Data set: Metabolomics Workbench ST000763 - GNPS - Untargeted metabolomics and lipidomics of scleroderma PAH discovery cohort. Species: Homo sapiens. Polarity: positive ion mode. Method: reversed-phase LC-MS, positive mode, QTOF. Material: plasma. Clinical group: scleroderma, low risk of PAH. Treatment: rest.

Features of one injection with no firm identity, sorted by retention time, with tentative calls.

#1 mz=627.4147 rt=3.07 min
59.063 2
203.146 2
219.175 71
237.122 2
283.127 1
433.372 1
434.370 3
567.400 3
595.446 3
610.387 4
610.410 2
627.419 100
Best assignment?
Formula candidates: C32H59N4O6S+ (score 0.10, explains 77%).

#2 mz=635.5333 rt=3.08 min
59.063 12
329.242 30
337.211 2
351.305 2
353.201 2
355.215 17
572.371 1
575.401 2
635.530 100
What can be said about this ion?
Ion formula probably C38H71N2O5+. This ion alone may not settle the call. Estimated probability 0.86.
Peaks: 329.242 C17H33N2O4+ | 337.211 C18H29N2O4+ | 635.530 C38H71N2O5+ (precursor)

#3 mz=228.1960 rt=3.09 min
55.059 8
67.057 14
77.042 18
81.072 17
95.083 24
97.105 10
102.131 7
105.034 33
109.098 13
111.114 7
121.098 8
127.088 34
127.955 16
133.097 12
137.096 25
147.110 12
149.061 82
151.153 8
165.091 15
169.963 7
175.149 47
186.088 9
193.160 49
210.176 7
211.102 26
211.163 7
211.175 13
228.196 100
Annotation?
Composition C13H26NO2+; not identified further. This scan alone may not settle the call. Some main peaks are unassigned, so the spectrum may be mixed.

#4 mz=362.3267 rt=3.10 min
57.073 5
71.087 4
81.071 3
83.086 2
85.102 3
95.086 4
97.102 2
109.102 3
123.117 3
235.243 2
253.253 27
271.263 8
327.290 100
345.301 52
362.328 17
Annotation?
Likely the lipid MG 17:0 (C20H40O4, [M+NH4]+). Estimated probability 0.83.
Peaks: 95.086 C7H11+ | 253.253 C17H33O+ | 271.263 C17H35O2+ (loss of C3H9NO2) | 327.290 C20H39O3+ (loss of H2O + NH3) | 345.301 C20H41O4+ (loss of NH3) | 362.328 C20H44NO4+ (precursor)

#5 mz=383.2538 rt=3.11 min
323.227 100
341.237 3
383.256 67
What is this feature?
Ion formula probably C20H40KO4+. This ion alone may not settle the call. Some main peaks are unassigned, so the spectrum may be mixed.

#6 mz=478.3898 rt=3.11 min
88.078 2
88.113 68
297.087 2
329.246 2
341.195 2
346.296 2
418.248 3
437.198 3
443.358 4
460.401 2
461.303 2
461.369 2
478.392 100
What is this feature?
Ion formula probably C29H52NO4+. This scan alone may not settle the call. Estimated probability 0.86.
Peaks: 88.113 C5H14N+ | 478.392 C29H52NO4+ (precursor)

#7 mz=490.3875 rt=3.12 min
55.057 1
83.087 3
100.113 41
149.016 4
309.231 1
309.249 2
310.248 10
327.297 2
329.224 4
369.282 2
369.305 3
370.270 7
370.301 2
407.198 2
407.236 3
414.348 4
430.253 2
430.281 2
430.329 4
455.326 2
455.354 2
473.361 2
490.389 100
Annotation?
Ion formula probably C30H52NO4+. Estimated probability 0.81.
Peaks: 83.087 C6H11+ | 100.113 C6H14N+ | 455.354 C30H47O3+ (loss of H2O + NH3) | 473.361 C30H49O4+ (loss of NH3) | 490.389 C30H52NO4+ (precursor)

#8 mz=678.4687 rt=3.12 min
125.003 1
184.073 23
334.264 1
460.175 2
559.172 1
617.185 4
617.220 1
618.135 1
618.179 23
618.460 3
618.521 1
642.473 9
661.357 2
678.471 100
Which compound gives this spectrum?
Ion formula probably C35H69NO9P+.

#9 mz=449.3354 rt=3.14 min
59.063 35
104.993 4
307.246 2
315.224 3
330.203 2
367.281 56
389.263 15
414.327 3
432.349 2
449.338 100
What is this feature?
Composition C26H45N2O4+; not identified further. This ion alone may not settle the call.

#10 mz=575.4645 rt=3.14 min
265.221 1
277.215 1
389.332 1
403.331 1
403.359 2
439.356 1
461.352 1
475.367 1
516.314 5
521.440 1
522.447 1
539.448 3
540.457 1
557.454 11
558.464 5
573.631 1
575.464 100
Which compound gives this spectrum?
Ion formula probably C36H63O5+. Estimated probability 0.88.
Peaks: 403.359 C27H47O2+ | 539.448 C36H59O3+ (loss of 2 H2O) | 557.454 C36H61O4+ (loss of H2O) | 558.464 C36H62O4+• | 575.464 C36H63O5+ (precursor)

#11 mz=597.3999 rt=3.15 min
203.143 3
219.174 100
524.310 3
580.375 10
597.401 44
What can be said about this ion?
Precursor loses NH3 to 580.375. Formula candidates: C34H53N4O5+ (score 0.37, explains 93%).

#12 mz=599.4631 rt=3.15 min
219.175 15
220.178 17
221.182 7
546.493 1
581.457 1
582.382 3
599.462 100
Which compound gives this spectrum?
Ion formula probably C36H64NaO5+. This ion alone may not settle the call.

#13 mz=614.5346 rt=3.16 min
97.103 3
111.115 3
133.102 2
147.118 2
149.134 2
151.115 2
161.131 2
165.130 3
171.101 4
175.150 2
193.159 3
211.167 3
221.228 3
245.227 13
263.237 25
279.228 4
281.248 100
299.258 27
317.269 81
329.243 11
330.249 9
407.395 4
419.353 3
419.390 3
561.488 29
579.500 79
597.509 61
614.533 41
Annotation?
C36H72NO6+; most likely C36H68O6 as [M+NH4]+. No structure assigned. Estimated probability 0.90.
Peaks: 245.227 C18H29+ | 263.237 C18H31O+ | 281.248 C18H33O2+ | 299.258 C18H35O3+ | 317.269 C18H37O4+ | 561.488 C36H65O4+ (loss of 2 H2O + NH3) | 579.500 C36H67O5+ (loss of H2O + NH3) | 597.509 C36H69O6+ (loss of NH3) | 614.533 C36H72NO6+ (precursor)

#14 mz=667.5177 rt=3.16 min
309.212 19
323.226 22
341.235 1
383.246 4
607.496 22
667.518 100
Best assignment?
Precursor loses C2H4O2 to 607.496. Formula candidates: C36H77O6P2+ (score 0.21, explains 100%).

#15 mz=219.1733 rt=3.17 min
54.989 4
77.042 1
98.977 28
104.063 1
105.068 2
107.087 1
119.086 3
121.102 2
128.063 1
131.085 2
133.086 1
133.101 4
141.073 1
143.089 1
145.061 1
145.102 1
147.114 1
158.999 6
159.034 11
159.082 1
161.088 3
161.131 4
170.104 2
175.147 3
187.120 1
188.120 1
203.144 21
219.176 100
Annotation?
Fragments with one fitting formula: 133.101 C10H13+, 131.085 C10H11+, 121.102 C9H13+, 119.086 C9H11+.

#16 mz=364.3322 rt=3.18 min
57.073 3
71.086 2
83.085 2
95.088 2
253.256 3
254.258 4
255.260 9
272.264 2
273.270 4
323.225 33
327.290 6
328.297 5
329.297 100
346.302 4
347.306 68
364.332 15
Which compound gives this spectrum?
Precursor loses NH3 to 347.306, H2O + NH3 to 329.297.

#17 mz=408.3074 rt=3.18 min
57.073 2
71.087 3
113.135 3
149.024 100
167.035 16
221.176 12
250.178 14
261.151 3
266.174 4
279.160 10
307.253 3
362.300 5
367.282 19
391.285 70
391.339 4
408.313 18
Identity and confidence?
C24H42NO4+; most likely C24H38O4 as [M+NH4]+. No structure assigned. Estimated probability 0.87.
Peaks: 149.024 C8H5O3+ | 167.035 C8H7O4+ | 221.176 C11H25O4+ | 266.174 C15H24NO3+ | 279.160 C16H23O4+ | 391.285 C24H39O4+ (loss of NH3) | 408.313 C24H42NO4+ (precursor)
Structure candidates for C24H38O4 [M+NH4]+, most likely first: Bis(2-ethylhexyl) terephthalate, CCCCC(CC)COC(=O)c1ccc(C(=O)OCC(CC)CCCC)cc1 (0.30) | bis(2-ethylhexyl) benzene-1,3-dicarboxylate, CCCCC(CC)COC(=O)c1cccc(C(=O)OCC(CC)CCCC)c1 (0.09) | dioctyl benzene-1,4-dicarboxylate, CCCCCCCCOC(=O)c1ccc(C(=O)OCCCCCCCC)cc1 (0.06) | bis(6-methylheptyl) benzene-1,3-dicarboxylate, CC(C)CCCCCOC(=O)c1cccc(C(=O)OCCCCCC(C)C)c1 (0.04) | dioctyl benzene-1,3-dicarboxylate, CCCCCCCCOC(=O)c1cccc(C(=O)OCCCCCCCC)c1 (0.04) | not listed (0.47)

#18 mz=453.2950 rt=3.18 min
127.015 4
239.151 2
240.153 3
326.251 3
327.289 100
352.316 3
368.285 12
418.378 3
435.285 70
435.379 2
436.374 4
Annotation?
C22H46O7P+; most likely C22H45O7P as [M+H]+. No structure assigned. Estimated probability 0.82.
Peaks: 127.015 C2H8O4P+ | 327.289 C20H39O3+ | 435.285 C22H44O6P+ (loss of H2O)
Structure candidates for C22H45O7P [M+H]+, most likely first: CCCCCCCCCCCCCCCCC(=O)OCC(O)COP(=O)(OC)OC (in silico) (0.15) | not listed (0.85)

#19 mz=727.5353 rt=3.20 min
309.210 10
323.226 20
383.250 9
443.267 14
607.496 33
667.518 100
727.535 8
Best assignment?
Precursor loses C2H4O2 to 667.518. Formula candidates: C40H76N2O7P+ (score 0.17, explains 96%).
